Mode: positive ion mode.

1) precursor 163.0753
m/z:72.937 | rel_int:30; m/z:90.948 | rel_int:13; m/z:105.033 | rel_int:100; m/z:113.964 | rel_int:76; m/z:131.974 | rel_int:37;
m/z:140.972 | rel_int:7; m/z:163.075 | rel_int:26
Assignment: Ion formula C10H11O2+; adduct and structure open. Much of the strong signal is not assigned to this ion. Retention time: 6.5 min.

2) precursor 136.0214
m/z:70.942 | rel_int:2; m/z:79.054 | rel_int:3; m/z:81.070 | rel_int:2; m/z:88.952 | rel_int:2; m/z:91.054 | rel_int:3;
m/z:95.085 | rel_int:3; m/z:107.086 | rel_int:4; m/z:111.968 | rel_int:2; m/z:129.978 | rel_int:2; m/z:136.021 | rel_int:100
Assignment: Reads as inorganic or metal-containing ion. A better scan would help confirm this. Estimated probability 0.78. Retention time: 6.6 min.

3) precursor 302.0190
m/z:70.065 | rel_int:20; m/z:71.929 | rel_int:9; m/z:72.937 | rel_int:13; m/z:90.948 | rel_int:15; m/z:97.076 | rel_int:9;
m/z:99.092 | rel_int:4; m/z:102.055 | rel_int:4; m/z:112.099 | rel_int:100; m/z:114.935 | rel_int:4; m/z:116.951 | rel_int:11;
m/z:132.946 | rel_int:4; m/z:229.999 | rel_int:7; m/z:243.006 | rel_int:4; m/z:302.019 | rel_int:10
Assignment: By mass alone: 97.076 C5H9N2+, 70.065 C4H8N+. No formula scored well. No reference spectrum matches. Retention time: 6.5 min.

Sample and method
Species: Homo sapiens
Acquired on: Q Exactive
Method: C18 positive mode Q Exactive
Clinical group: healthy baseline
Material: blood plasma
Extract: methanol-water (4:1)
Time: Visit2
Sampling clock time: 8:05
Title: ONR Primary - Human-Plasma
